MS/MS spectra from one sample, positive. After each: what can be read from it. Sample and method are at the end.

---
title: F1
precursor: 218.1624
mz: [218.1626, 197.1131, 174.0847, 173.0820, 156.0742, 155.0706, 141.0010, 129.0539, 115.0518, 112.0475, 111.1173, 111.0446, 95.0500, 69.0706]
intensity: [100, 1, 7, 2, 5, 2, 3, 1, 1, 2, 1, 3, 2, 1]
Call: Small ions: 111.1173 C8H15+, 69.0706 C5H9+. tR 15.8 min.

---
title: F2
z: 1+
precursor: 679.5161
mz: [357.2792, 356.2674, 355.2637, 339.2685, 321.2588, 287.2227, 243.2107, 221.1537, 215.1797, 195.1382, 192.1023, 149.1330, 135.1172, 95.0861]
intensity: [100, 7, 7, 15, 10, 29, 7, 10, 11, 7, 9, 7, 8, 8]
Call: Formula candidates: C40H71O8+ (score 0.81, explains 91%). If right, neutral C40H70O8, [M+H]+. Assuming C40H71O8+: fragments: 357.2792 C24H37O2+, 355.2637 C24H35O2+, 339.2685 C24H35O+, 321.2588 C24H33+, 287.2227 C16H31O4+, 243.2107 C18H27+, 221.1537 C14H21O2+, 215.1797 C16H23+, 195.1382 C12H19O2+, 149.1330 C11H17+, 135.1172 C10H15+, 95.0861 C7H11+. tR 16.1 min.

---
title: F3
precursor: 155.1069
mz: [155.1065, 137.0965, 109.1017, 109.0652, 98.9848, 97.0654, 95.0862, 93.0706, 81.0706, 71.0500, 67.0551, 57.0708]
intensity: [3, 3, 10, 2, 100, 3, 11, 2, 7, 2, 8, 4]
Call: Ion C9H15O2+, likely [M+H]+ of C9H14O2; structure open. Much of the strong signal is not assigned to this ion. tR 15.8 min.

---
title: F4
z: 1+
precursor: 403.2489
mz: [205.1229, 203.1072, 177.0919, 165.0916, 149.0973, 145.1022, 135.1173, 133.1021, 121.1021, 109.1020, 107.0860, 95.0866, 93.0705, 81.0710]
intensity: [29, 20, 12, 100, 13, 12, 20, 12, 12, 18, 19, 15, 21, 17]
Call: Ion C24H35O5+, likely [M+H]+ of C24H34O5; structure open. Confidence 0.75. tR 15.5 min.
Fragment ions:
m/z 205.1229 C13H17O2+
m/z 203.1072 C13H15O2+
m/z 177.0919 C11H13O2+
m/z 165.0916 C10H13O2+
m/z 149.0973 C10H13O+
m/z 145.1022 C11H13+
m/z 135.1173 C10H15+
m/z 133.1021 C10H13+
m/z 121.1021 C9H13+
m/z 109.1020 C8H13+
m/z 107.0860 C8H11+
m/z 95.0866 C7H11+
m/z 93.0705 C7H9+
m/z 81.0710 C6H9+

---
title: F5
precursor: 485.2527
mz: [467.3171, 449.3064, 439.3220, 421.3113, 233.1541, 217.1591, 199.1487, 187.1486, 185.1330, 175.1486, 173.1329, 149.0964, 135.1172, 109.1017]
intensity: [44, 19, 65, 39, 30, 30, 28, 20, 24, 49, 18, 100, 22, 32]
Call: Small ions: 173.1329 C13H17+, 135.1172 C10H15+, 109.1017 C8H13+. tR 15.7 min.

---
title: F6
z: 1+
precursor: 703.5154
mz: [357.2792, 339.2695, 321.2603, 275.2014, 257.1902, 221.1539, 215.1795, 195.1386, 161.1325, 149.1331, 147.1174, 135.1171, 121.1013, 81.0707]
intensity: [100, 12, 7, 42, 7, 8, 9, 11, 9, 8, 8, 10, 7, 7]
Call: Ion formula probably C42H71O8+. Confidence 0.50. tR 16.1 min.
Fragment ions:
m/z 357.2792 C24H37O2+
m/z 339.2695 C24H35O+
m/z 321.2603 C24H33+
m/z 275.2014 C18H27O2+
m/z 257.1902 C18H25O+
m/z 221.1539 C14H21O2+
m/z 215.1795 C16H23+
m/z 195.1386 C12H19O2+
m/z 161.1325 C12H17+
m/z 149.1331 C11H17+
m/z 147.1174 C11H15+
m/z 135.1171 C10H15+
m/z 121.1013 C9H13+
m/z 81.0707 C6H9+

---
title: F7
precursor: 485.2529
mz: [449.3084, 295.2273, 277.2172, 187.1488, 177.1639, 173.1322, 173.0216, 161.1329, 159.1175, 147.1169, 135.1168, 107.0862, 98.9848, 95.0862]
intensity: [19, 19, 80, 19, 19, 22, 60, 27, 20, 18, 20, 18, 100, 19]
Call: Formula candidates: C21H42O10P+ (score 0.17, explains 91%). Small ions: 161.1329 C12H17+, 159.1175 C12H15+, 147.1169 C11H15+, 135.1168 C10H15+, 107.0862 C8H11+, 95.0862 C7H11+. tR 16.3 min.

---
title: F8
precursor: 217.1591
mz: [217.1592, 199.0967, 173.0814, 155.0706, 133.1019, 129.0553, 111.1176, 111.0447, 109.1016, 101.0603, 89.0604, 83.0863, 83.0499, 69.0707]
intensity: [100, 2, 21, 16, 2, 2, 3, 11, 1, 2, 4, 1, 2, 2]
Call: Ion formula probably C15H21O+. tR 15.7 min.

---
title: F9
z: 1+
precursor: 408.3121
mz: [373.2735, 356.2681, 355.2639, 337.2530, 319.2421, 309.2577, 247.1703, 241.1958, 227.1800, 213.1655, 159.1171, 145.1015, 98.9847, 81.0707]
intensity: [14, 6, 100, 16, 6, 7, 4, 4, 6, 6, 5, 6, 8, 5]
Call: Tentatively 7alpha-hydroxy-3-oxo-5beta-cholan-24-oate, CC(CCC(=O)O)C1CCC2C3C(O)CC4CC(=O)CCC4(C)C3CCC12C or a related isomer (C24H38O4, [M+NH4]+). Likely class: Steroids and steroid derivatives. Confidence 0.68. tR 15.6 min.
Possible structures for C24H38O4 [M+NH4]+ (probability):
Apocholic acid, CC(CCC(=O)O)C1CCC2=C3CCC4CC(O)CCC4(C)C3CC(O)C21C 0.30
7alpha-hydroxy-3-oxo-5beta-cholan-24-oate, CC(CCC(=O)O)C1CCC2C3C(O)CC4CC(=O)CCC4(C)C3CCC12C 0.12
not listed 0.58
Fragment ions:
m/z 373.2735 C24H37O3+
m/z 355.2639 C24H35O2+
m/z 337.2530 C24H33O+
m/z 319.2421 C24H31+
m/z 309.2577 C23H33+
m/z 247.1703 C16H23O2+
m/z 213.1655 C16H21+
m/z 159.1171 C12H15+
m/z 145.1015 C11H13+
m/z 81.0707 C6H9+

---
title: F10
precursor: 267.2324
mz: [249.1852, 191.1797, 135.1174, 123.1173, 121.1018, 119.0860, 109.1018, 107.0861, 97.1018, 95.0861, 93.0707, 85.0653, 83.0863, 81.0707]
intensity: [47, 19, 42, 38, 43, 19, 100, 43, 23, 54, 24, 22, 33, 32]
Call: Ion C17H31O2+, likely [M+H]+ of C17H30O2; structure open. Confidence 0.80. tR 15.6 min.
Fragment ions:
m/z 191.1797 C14H23+
m/z 135.1174 C10H15+
m/z 123.1173 C9H15+
m/z 121.1018 C9H13+
m/z 119.0860 C9H11+
m/z 109.1018 C8H13+
m/z 107.0861 C8H11+
m/z 97.1018 C7H13+
m/z 95.0861 C7H11+
m/z 93.0707 C7H9+
m/z 85.0653 C5H9O+
m/z 83.0863 C6H11+
m/z 81.0707 C6H9+

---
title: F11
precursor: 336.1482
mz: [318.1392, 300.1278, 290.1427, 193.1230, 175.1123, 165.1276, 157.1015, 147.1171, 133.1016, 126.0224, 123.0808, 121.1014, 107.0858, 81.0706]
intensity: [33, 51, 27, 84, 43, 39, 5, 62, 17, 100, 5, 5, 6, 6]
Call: Ion formula probably C14H26NO6S+. Confidence 0.84. tR 15.9 min.
Fragment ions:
m/z 318.1392 C14H24NO5S+
m/z 300.1278 C14H22NO4S+
m/z 290.1427 C13H24NO4S+
m/z 193.1230 C12H17O2+
m/z 175.1123 C12H15O+
m/z 165.1276 C11H17O+
m/z 157.1015 C12H13+
m/z 147.1171 C11H15+
m/z 133.1016 C10H13+
m/z 126.0224 C2H8NO3S+
m/z 123.0808 C8H11O+
m/z 121.1014 C9H13+
m/z 107.0858 C8H11+
m/z 81.0706 C6H9+

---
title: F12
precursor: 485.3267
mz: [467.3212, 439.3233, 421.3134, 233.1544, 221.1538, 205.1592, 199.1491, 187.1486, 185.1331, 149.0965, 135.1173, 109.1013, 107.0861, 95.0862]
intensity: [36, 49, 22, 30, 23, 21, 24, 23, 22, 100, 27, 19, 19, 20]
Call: Ion C30H45O5+, likely [M+H]+ of C30H44O5; structure open. Likely class: Prenol lipids. Confidence 0.84. tR 15.2 min.
Fragment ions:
m/z 439.3233 C29H43O3+
m/z 421.3134 C29H41O2+
m/z 233.1544 C15H21O2+
m/z 221.1538 C14H21O2+
m/z 205.1592 C14H21O+
m/z 199.1491 C15H19+
m/z 187.1486 C14H19+
m/z 185.1331 C14H17+
m/z 149.0965 C10H13O+
m/z 135.1173 C10H15+
m/z 109.1013 C8H13+
m/z 107.0861 C8H11+
m/z 95.0862 C7H11+

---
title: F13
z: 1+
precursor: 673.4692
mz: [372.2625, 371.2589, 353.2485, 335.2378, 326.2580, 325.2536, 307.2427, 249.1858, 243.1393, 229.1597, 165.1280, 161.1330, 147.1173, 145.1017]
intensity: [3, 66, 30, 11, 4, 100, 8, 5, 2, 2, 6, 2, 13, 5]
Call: Ion formula probably C40H65O8+. Confidence 0.61. tR 15.4 min.
Fragment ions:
m/z 371.2589 C24H35O3+
m/z 353.2485 C24H33O2+
m/z 335.2378 C24H31O+
m/z 325.2536 C23H33O+
m/z 307.2427 C23H31+
m/z 249.1858 C16H25O2+
m/z 165.1280 C11H17O+
m/z 147.1173 C11H15+
m/z 145.1017 C11H13+

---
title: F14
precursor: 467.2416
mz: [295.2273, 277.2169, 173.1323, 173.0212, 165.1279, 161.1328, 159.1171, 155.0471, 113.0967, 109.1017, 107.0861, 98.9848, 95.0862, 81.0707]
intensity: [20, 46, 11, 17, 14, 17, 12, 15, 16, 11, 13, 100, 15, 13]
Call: Formula candidates: C21H40O9P+ (score 0.69, explains 96%); C26H36NaO6+ (score 0.13, explains 96%). If right, neutral C21H39O9P, [M+H]+. Assuming C21H40O9P+: main product ions: 295.2273 C18H31O3+, 277.2169 C18H29O2+, 173.1323 C13H17+, 173.0212 C3H10O6P+, 165.1279 C11H17O+, 161.1328 C12H17+, 159.1171 C12H15+, 155.0471 C4H12O4P+, 113.0967 C7H13O+, 109.1017 C8H13+, 107.0861 C8H11+, 98.9848 H4O4P+, 95.0862 C7H11+, 81.0707 C6H9+. tR 15.7 min.

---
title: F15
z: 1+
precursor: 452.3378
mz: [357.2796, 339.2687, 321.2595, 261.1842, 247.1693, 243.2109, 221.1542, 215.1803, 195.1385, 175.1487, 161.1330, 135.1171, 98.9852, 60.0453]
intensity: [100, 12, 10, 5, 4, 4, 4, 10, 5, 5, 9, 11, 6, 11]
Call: Tentatively CC(=O)OC1CCC2(C)C(CCC3C2CC(O)C2(C)C(C(C)CCC(=O)O)CCC32)C1 or a related isomer (C26H42O5, [M+NH4]+). Likely class: Steroids and steroid derivatives. Confidence 0.51. tR 16.0 min.
Possible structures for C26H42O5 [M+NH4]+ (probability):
CC(=O)OC1CC2CC(O)CCC2(C)C2CCC3(C)C(C(C)CCC(=O)O)CCC3C12 0.11
CC(=O)OC1CCC2(C)C(CCC3C2CC(O)C2(C)C(C(C)CCC(=O)O)CCC32)C1 0.10
CC(=O)OC1CCC2(C)C(C1)CC(O)C1C2CCC2(C)C(C(C)CCC(=O)O)CCC12 0.09
CC(=O)OC1CC2C(CCC3CC(O)CCC32C)C2CCC(C(C)CCC(=O)O)C12C 0.05
not listed 0.65
Fragment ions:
m/z 357.2796 C24H37O2+
m/z 339.2687 C24H35O+
m/z 321.2595 C24H33+
m/z 247.1693 C16H23O2+
m/z 243.2109 C18H27+
m/z 221.1542 C14H21O2+
m/z 215.1803 C16H23+
m/z 195.1385 C12H19O2+
m/z 175.1487 C13H19+
m/z 161.1330 C12H17+
m/z 135.1171 C10H15+

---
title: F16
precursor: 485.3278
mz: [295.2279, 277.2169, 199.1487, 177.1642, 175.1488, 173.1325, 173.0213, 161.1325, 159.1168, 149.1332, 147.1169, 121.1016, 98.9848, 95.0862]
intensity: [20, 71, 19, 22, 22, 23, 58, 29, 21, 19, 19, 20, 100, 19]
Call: Ion formula probably C30H45O5+. This ion alone may not settle the call. Confidence 0.84. tR 16.3 min.
Fragment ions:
m/z 295.2279 C18H31O3+
m/z 277.2169 C18H29O2+
m/z 199.1487 C15H19+
m/z 177.1642 C13H21+
m/z 175.1488 C13H19+
m/z 173.1325 C13H17+
m/z 161.1325 C12H17+
m/z 159.1168 C12H15+
m/z 149.1332 C11H17+
m/z 147.1169 C11H15+
m/z 121.1016 C9H13+
m/z 95.0862 C7H11+

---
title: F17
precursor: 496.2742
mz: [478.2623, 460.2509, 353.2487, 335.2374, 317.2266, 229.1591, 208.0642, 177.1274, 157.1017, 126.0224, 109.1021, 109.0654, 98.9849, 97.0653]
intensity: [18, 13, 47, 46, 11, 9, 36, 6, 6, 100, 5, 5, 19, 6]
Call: Likely CC(CCC(=O)NCCS(=O)(=O)O)C1CCC2C3C(O)CC4CC(=O)CCC4(C)C3CC(O)C12C or a close isomer (C26H43NO7S, [M+H-H2O]+). Likely class: Steroids and steroid derivatives. Confidence 0.81. tR 15.9 min.
Possible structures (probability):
CC(CCC(=O)NCCS(=O)(=O)O)C1CCC2C3C(O)CC4CC(=O)CCC4(C)C3CC(O)C12C as [M+H-H2O]+ 0.19
CC(CCC(=O)NCCS(=O)(=O)O)C1CCC2C3CCC4CC(=O)CCC4(C)C3=CC(O)C12C as [M+H]+ (in silico) 0.11
not listed 0.70
Fragment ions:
m/z 478.2623 C26H40NO5S+
m/z 353.2487 C24H33O2+
m/z 335.2374 C24H31O+
m/z 317.2266 C24H29+
m/z 229.1591 C16H21O+
m/z 208.0642 C7H14NO4S+
m/z 177.1274 C12H17O+
m/z 157.1017 C12H13+
m/z 126.0224 C2H8NO3S+
m/z 109.1021 C8H13+
m/z 109.0654 C7H9O+
m/z 97.0653 C6H9O+

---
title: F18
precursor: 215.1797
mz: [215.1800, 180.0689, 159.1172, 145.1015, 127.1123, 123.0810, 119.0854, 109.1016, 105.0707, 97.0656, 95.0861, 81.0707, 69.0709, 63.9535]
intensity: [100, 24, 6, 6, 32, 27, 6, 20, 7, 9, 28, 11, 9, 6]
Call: Composition C16H23+; not identified further. tR 16.0 min.

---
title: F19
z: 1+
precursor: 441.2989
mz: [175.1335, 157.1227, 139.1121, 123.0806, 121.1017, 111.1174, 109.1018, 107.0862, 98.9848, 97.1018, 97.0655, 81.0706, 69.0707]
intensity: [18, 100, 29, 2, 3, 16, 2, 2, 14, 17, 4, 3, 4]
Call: Ion formula probably C26H42NaO4+. This spectrum alone may not be enough to confirm it. Confidence 0.57. tR 15.8 min.
Possible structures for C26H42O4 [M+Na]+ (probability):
Diisononyl phthalate, CC(C)CCCCCCOC(=O)c1ccccc1C(=O)OCCCCCCC(C)C 0.15
Dinonyl phthalate, CCCCCCCCCOC(=O)c1ccccc1C(=O)OCCCCCCCCC 0.07
Bis(3,5,5-trimethylhexyl) phthalate, CC(CCOC(=O)c1ccccc1C(=O)OCCC(C)CC(C)(C)C)CC(C)(C)C 0.04
not listed 0.74
Fragment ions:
m/z 175.1335 C9H19O3+
m/z 157.1227 C9H17O2+
m/z 139.1121 C9H15O+
m/z 111.1174 C8H15+
m/z 97.1018 C7H13+
m/z 69.0707 C5H9+

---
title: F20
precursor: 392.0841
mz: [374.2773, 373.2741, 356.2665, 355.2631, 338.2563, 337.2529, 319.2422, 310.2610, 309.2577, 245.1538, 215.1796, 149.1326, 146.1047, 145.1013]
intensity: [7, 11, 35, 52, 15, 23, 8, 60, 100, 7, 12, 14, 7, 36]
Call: Small ions: 149.1326 C11H17+, 145.1013 C11H13+. tR 15.2 min.

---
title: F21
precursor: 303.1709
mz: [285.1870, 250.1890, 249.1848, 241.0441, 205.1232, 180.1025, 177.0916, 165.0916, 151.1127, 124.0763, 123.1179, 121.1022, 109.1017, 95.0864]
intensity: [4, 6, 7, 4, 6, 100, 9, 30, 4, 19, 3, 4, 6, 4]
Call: Ion C17H23N2O3+, likely [M+H]+ of C17H22N2O3; structure open. Confidence 0.83. tR 15.5 min.
Fragment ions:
m/z 205.1232 C13H17O2+
m/z 180.1025 C10H14NO2+
m/z 177.0916 C11H13O2+
m/z 165.0916 C10H13O2+
m/z 151.1127 C10H15O+
m/z 124.0763 C7H10NO+
m/z 109.1017 C8H13+
m/z 95.0864 C7H11+

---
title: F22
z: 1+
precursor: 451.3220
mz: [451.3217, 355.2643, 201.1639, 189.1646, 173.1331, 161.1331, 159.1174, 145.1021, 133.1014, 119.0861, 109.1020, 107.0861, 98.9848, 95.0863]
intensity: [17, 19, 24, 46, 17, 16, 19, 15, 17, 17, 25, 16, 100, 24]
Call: Composition C30H43O3+; not identified further. Confidence 0.97. tR 15.6 min.
Fragment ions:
m/z 451.3217 C30H43O3+ precursor
m/z 355.2643 C24H35O2+
m/z 201.1639 C15H21+
m/z 189.1646 C14H21+
m/z 173.1331 C13H17+
m/z 161.1331 C12H17+
m/z 159.1174 C12H15+
m/z 145.1021 C11H13+
m/z 133.1014 C10H13+
m/z 119.0861 C9H11+
m/z 109.1020 C8H13+
m/z 107.0861 C8H11+
m/z 95.0863 C7H11+

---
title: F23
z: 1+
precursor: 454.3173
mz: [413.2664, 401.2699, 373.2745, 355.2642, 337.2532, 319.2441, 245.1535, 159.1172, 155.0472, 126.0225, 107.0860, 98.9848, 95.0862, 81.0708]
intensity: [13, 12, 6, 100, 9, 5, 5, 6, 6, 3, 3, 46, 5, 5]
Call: Ion C25H44NO6+, likely [M+NH4]+ of C25H40O6; structure open. Confidence 0.79. tR 15.5 min.
Fragment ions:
m/z 401.2699 C25H37O4+
m/z 373.2745 C24H37O3+
m/z 355.2642 C24H35O2+
m/z 337.2532 C24H33O+
m/z 319.2441 C24H31+
m/z 245.1535 C16H21O2+
m/z 159.1172 C12H15+
m/z 95.0862 C7H11+
m/z 81.0708 C6H9+

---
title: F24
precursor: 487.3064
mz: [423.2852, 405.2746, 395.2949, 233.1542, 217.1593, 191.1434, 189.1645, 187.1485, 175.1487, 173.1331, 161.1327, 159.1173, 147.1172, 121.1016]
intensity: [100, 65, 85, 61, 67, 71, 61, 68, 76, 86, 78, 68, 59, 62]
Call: Ion C29H43O6+, likely [M+H]+ of C29H42O6; structure open. Confidence 0.92. tR 15.2 min.
Fragment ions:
m/z 395.2949 C27H39O2+
m/z 233.1542 C15H21O2+
m/z 217.1593 C15H21O+
m/z 191.1434 C13H19O+
m/z 189.1645 C14H21+
m/z 187.1485 C14H19+
m/z 175.1487 C13H19+
m/z 173.1331 C13H17+
m/z 161.1327 C12H17+
m/z 159.1173 C12H15+
m/z 147.1172 C11H15+
m/z 121.1016 C9H13+

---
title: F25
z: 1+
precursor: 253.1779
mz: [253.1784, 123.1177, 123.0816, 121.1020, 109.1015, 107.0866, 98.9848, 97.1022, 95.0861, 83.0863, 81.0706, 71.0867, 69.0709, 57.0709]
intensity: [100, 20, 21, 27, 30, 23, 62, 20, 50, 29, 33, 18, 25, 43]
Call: Ion formula probably C13H26NaO3+. Confidence 0.56. tR 15.8 min.
Fragment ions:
m/z 253.1784 C13H26NaO3+ precursor
m/z 123.1177 C9H15+
m/z 123.0816 C8H11O+
m/z 121.1020 C9H13+
m/z 109.1015 C8H13+
m/z 107.0866 C8H11+
m/z 97.1022 C7H13+
m/z 95.0861 C7H11+
m/z 83.0863 C6H11+
m/z 81.0706 C6H9+
m/z 71.0867 C5H11+
m/z 69.0709 C5H9+
m/z 57.0709 C4H9+

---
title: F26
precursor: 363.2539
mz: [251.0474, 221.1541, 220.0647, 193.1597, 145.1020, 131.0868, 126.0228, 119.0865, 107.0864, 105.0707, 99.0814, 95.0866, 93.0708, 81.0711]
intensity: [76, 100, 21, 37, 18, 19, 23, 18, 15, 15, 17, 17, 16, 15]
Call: Ion C22H35O4+, likely [M+H]+ of C22H34O4; structure open. Confidence 0.78. tR 15.7 min.
Fragment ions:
m/z 221.1541 C14H21O2+
m/z 193.1597 C13H21O+
m/z 145.1020 C11H13+
m/z 131.0868 C10H11+
m/z 119.0865 C9H11+
m/z 107.0864 C8H11+
m/z 105.0707 C8H9+
m/z 99.0814 C6H11O+
m/z 95.0866 C7H11+
m/z 93.0708 C7H9+
m/z 81.0711 C6H9+

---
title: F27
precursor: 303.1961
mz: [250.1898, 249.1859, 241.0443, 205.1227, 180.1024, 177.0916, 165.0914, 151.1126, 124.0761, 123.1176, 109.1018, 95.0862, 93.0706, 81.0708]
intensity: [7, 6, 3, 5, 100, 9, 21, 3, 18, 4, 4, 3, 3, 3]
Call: Composition C19H27O3+; not identified further. A better scan would help confirm this. Much of the strong signal is not assigned to this ion. tR 15.5 min.

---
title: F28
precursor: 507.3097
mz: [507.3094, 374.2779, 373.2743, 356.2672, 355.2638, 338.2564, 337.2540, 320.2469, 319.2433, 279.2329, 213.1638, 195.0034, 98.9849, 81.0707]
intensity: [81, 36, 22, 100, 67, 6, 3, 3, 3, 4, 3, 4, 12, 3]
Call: Composition C30H44NaO5+; not identified further. This ion alone may not settle the call. tR 15.7 min.

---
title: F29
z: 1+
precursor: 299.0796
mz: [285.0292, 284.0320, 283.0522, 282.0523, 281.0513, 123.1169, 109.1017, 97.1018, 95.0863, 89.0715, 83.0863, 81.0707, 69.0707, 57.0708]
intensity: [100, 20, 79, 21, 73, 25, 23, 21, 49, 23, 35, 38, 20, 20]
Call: Small ions: 123.1169 C9H15+, 109.1017 C8H13+, 97.1018 C7H13+, 95.0863 C7H11+, 89.0715 C3H9N2O+, 83.0863 C6H11+, 81.0707 C6H9+, 69.0707 C5H9+, 57.0708 C4H9+. tR 15.9 min.

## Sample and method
Source: Mus musculus
Instrument: Q-Exactive
Study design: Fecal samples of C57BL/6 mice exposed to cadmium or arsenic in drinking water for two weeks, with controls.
This injection: time: 2 weeks exposure; medium: drinking water; method: nanoLC Q-Exactive positive DDA; material: feces; strain: C57BL/6
Data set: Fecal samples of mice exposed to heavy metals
